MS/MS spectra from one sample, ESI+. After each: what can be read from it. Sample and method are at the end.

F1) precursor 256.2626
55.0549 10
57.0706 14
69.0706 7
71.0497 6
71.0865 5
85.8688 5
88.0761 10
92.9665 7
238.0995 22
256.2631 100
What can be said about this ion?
C16H34NO+; most likely C16H33NO as [M+H]+. No structure assigned. Eluted at 4.4 min.
Ranked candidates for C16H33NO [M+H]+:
- Palmitamide, CCCCCCCCCCCCCCCC(N)=O, p=21%
- other, p=79%
Fragment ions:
- 55.0549 C4H7+
- 57.0706 C4H9+
- 69.0706 C5H9+
- 71.0497 C4H7O+
- 71.0865 C5H11+
- 88.0761 C4H10NO+
- 256.2631 C16H34NO+ (precursor)

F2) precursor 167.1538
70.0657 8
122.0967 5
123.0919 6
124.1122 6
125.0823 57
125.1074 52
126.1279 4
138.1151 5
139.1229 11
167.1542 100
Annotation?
Ion formula probably C10H19N2+. Eluted at 4.4 min.
Fragment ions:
- 70.0657 C4H8N+ (C6H11N lost)
- 122.0967 C8H12N+ (C2H7N lost)
- 123.0919 C7H11N2+ (C3H8 lost)
- 124.1122 C8H14N+ (C2H5N lost)
- 125.1074 C7H13N2+ (C3H6 lost)
- 126.1279 C8H16N+ (C2H3N lost)
- 139.1229 C8H15N2+ (C2H4 lost)
- 167.1542 C10H19N2+ (precursor)

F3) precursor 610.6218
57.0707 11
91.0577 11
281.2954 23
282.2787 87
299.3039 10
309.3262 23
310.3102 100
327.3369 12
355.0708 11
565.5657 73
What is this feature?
Neutral losses: C2H7N to 565.5657. Candidate ion formulas, none certain: C38H80N3O2+ (score 0.68, explains 69%). Top candidate: [M+H]+ of C38H79N3O2. Assuming C38H80N3O2+: peaks explained: 565.5657 C36H73N2O2+, 327.3369 C20H43N2O+, 310.3102 C20H40NO+, 309.3262 C20H41N2+, 282.2787 C18H36NO+, 281.2954 C18H37N2+, 57.0707 C4H9+. Eluted at 4.4 min.

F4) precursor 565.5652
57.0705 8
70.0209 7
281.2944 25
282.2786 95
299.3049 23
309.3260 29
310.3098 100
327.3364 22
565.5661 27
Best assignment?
Likely N-[2-(hexadecanoylamino)ethyl]octadecanamide, CCCCCCCCCCCCCCCCCC(=O)NCCNC(=O)CCCCCCCCCCCCCCC or a close isomer (C36H72N2O2, [M+H]+). Eluted at 4.4 min.
Ranked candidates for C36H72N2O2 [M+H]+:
- N-[2-(hexadecanoylamino)ethyl]octadecanamide, CCCCCCCCCCCCCCCCCC(=O)NCCNC(=O)CCCCCCCCCCCCCCC, p=73%
- other, p=27%
Fragment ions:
- 57.0705 C4H9+
- 281.2944 C18H37N2+
- 282.2786 C18H36NO+
- 299.3049 C18H39N2O+
- 309.3260 C20H41N2+
- 310.3098 C20H40NO+
- 327.3364 C20H43N2O+
- 565.5661 C36H73N2O2+ (precursor)

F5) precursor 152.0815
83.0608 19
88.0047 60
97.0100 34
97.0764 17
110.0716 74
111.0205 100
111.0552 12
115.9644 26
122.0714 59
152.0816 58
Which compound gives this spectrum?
Ion formula probably C7H10N3O+. This spectrum alone may not be enough to confirm it. Eluted at 4.5 min.

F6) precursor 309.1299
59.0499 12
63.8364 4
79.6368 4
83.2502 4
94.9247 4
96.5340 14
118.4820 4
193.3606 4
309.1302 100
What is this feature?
The ion is C14H22NaO6+. This ion alone may not settle the call. Eluted at 4.6 min.

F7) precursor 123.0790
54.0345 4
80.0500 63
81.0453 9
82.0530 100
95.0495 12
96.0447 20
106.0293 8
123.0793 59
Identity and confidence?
Fragments with one fitting formula: 95.0495 C6H7O+, 81.0453 C4H5N2+, 80.0500 C5H6N+. Eluted at 4.6 min.

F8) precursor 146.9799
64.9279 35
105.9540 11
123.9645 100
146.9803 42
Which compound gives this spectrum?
Probably not a sample metabolite as such: magnesium adduct ion, MgC2H4N2O2Cl+. Eluted at 4.6 min.

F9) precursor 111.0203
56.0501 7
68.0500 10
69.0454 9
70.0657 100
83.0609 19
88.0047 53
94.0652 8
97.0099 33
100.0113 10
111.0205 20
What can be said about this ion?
No annotation. Eluted at 4.7 min.

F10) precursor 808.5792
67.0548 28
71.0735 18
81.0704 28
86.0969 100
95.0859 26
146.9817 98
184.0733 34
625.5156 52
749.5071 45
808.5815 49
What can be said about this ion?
C44H84NNaO8P+; most likely C44H84NO8P as [M+Na]+. No structure assigned. Likely class: Glycerophospholipids. Eluted at 4.7 min.
Fragment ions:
- 67.0548 C5H7+
- 81.0704 C6H9+
- 86.0969 C5H12N+
- 95.0859 C7H11+
- 146.9817 C2H5NaO4P+
- 749.5071 C41H75NaO8P+ (C3H9N lost)
- 808.5815 C44H84NNaO8P+ (precursor)

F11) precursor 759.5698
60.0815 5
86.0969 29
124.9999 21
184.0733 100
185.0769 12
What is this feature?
Fragments with one fitting formula: 86.0969 C5H12N+, 60.0815 C3H10N+. Eluted at 4.7 min.

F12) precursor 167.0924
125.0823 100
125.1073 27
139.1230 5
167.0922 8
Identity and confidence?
C7H11N4O+; most likely C7H10N4O as [M+H]+. No structure assigned. Eluted at 4.7 min.
Ranked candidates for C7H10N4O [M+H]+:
- CC(=O)Nc1nc(C)nc(C)n1 (in silico), p=7%
- CC(=O)Nc1nnc(C)c(C)n1 (in silico), p=5%
- other, p=88%
Fragment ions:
- 125.0823 C5H9N4+ (C2H2O lost)
- 167.0922 C7H11N4O+ (precursor)

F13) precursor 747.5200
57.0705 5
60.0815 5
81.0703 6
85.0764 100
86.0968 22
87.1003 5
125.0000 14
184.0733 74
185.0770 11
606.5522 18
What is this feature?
Fragments with one fitting formula: 86.0968 C5H12N+, 85.0764 C4H9N2+, 81.0703 C6H9+, 57.0705 C4H9+. Eluted at 4.8 min.

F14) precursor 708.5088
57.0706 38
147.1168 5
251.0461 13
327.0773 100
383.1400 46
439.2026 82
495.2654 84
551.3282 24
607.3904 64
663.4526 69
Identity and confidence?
Neutral losses: C2H7N to 663.4526. Fragments with one fitting formula: 147.1168 C11H15+, 57.0706 C4H9+. Eluted at 4.8 min.

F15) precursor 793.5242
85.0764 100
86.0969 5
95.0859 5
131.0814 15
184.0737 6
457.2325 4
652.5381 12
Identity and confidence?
Fragments with one fitting formula: 131.0814 C5H11N2O2+, 95.0859 C7H11+, 86.0969 C5H12N+, 85.0764 C4H9N2+. Eluted at 4.8 min.

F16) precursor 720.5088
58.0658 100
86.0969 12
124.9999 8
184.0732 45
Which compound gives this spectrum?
Fragments with one fitting formula: 86.0969 C5H12N+, 58.0658 C3H8N+. Eluted at 4.8 min.

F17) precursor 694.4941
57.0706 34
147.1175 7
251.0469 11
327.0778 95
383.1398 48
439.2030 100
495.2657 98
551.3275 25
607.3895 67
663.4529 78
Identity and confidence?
Neutral losses: CH5N to 663.4529. Fragments with one fitting formula: 147.1175 C11H15+, 57.0706 C4H9+. Candidate ion formulas, none certain: C43H69NO4P+ (score 0.17, explains 81%). Eluted at 4.8 min.

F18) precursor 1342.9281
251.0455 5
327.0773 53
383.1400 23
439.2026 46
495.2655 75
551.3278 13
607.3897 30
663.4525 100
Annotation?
Ion formula probably C84H130NO8P2+. This ion alone may not settle the call. Eluted at 4.8 min.
Fragment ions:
- 251.0455 C5H17O7P2+

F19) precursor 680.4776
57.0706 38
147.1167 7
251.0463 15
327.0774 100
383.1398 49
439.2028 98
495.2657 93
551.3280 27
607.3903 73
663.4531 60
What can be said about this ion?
Likely Tris(2,4-di-tert-butylphenyl)phosphate, CC(C)(C)c1ccc(OP(=O)(Oc2ccc(C(C)(C)C)cc2C(C)(C)C)Oc2ccc(C(C)(C)C)cc2C(C)(C)C)c(C(C)(C)C)c1 (C42H63O4P, [M+NH4]+). Likely class: Organic phosphoric acids and derivatives. Eluted at 4.8 min.
Ranked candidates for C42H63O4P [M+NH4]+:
- Tris(2,4-di-tert-butylphenyl)phosphate, CC(C)(C)c1ccc(OP(=O)(Oc2ccc(C(C)(C)C)cc2C(C)(C)C)Oc2ccc(C(C)(C)C)cc2C(C)(C)C)c(C(C)(C)C)c1, p=71%
- other, p=29%
Fragment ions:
- 57.0706 C4H9+ (piece *C(C)(C)C)
- 147.1167 C11H15+
- 251.0463 C12H12O4P+
- 327.0774 C18H16O4P+
- 383.1398 C22H24O4P+
- 439.2028 C26H32O4P+
- 495.2657 C30H40O4P+
- 551.3280 C34H48O4P+
- 607.3903 C38H56O4P+ (C4H11N lost)
- 663.4531 C42H64O4P+ (NH3 lost)

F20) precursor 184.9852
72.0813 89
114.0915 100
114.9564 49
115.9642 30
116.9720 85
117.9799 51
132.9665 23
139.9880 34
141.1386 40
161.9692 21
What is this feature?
Reads as inorganic or metal-containing ion. This scan alone may not settle the call. Eluted at 4.9 min.

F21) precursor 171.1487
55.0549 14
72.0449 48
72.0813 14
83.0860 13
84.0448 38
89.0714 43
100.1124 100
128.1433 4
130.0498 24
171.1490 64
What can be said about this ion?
C9H19N2O+; most likely C9H18N2O as [M+H]+. No structure assigned. Eluted at 4.9 min.
Fragment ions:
- 55.0549 C4H7+
- 72.0449 C3H6NO+ (C6H13N lost)
- 72.0813 C4H10N+ (C5H9NO lost)
- 83.0860 C6H11+ (C3H8N2O lost)
- 84.0448 C4H6NO+ (C5H13N lost)
- 89.0714 C3H9N2O+ (C6H10 lost)
- 100.1124 C6H14N+ (C3H5NO lost)
- 128.1433 C8H18N+ (HNCO lost)
- 171.1490 C9H19N2O+ (precursor)

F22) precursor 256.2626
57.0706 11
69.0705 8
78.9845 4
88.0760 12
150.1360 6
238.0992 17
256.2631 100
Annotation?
Tentatively Palmitamide, CCCCCCCCCCCCCCCC(N)=O or a related isomer (C16H33NO, [M+H]+). Eluted at 4.9 min.
Ranked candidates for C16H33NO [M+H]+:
- Palmitamide, CCCCCCCCCCCCCCCC(N)=O, p=68%
- other, p=32%
Fragment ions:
- 57.0706 C4H9+
- 69.0705 C5H9+
- 88.0760 C4H10NO+
- 256.2631 C16H34NO+ (precursor)

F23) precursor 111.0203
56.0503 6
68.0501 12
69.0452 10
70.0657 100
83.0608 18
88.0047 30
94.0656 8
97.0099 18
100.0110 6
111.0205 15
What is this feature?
Unassigned. Eluted at 5.0 min.

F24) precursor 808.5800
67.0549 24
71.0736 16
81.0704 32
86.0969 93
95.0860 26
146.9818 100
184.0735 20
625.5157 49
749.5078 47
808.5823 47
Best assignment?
C44H84NNaO8P+; most likely C44H84NO8P as [M+Na]+. No structure assigned. Eluted at 5.0 min.
Fragment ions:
- 67.0549 C5H7+
- 81.0704 C6H9+
- 86.0969 C5H12N+
- 95.0860 C7H11+
- 146.9818 C2H5NaO4P+
- 749.5078 C41H75NaO8P+ (C3H9N lost)
- 808.5823 C44H84NNaO8P+ (precursor)

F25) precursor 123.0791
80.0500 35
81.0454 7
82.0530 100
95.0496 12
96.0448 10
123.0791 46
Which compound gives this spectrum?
Fragments with one fitting formula: 95.0496 C6H7O+, 81.0454 C4H5N2+, 80.0500 C5H6N+. Eluted at 5.1 min.

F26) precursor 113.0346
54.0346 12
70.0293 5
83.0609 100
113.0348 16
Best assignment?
C4H5N2O2+; most likely C4H4N2O2 as [M+H]+. No structure assigned. Some main peaks are unassigned, so the spectrum may be mixed. Eluted at 5.2 min.

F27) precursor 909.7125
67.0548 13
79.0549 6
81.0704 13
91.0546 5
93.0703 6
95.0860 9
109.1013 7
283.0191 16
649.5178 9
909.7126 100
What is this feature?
Ion formula probably C55H98NaO8+. This ion alone may not settle the call. Eluted at 5.2 min.
Fragment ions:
- 67.0548 C5H7+
- 79.0549 C6H7+
- 81.0704 C6H9+
- 91.0546 C7H7+
- 93.0703 C7H9+
- 95.0860 C7H11+
- 109.1013 C8H13+
- 649.5178 C41H70NaO4+
- 909.7126 C55H98NaO8+ (precursor)

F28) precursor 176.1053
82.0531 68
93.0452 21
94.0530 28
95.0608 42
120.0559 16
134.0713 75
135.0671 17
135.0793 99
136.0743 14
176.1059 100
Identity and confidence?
Fragments with one fitting formula: 134.0713 C7H8N3+, 120.0559 C6H6N3+. Eluted at 5.2 min.

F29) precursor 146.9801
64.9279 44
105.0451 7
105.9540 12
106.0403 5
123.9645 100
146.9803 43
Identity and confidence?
Probably not a sample metabolite as such: magnesium adduct ion, MgC2H4N2O2Cl+. Eluted at 5.2 min.

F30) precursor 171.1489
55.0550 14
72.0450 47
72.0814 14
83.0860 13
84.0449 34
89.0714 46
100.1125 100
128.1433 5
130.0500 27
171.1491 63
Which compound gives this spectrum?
C9H19N2O+; most likely C9H18N2O as [M+H]+. No structure assigned. Eluted at 5.3 min.
Fragment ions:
- 55.0550 C4H7+
- 72.0450 C3H6NO+ (C6H13N lost)
- 72.0814 C4H10N+ (C5H9NO lost)
- 83.0860 C6H11+ (C3H8N2O lost)
- 84.0449 C4H6NO+ (C5H13N lost)
- 89.0714 C3H9N2O+ (C6H10 lost)
- 100.1125 C6H14N+ (C3H5NO lost)
- 128.1433 C8H18N+ (HNCO lost)
- 171.1491 C9H19N2O+ (precursor)

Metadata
Organism or sample type: Golden Syrian hamster
Instrument: Q Exactive Plus
Sample: material: liver; method: C8 column, positive mode, Q Exactive Plus; health: infected with Leishmania donovani; treatment: antibiotics
Project: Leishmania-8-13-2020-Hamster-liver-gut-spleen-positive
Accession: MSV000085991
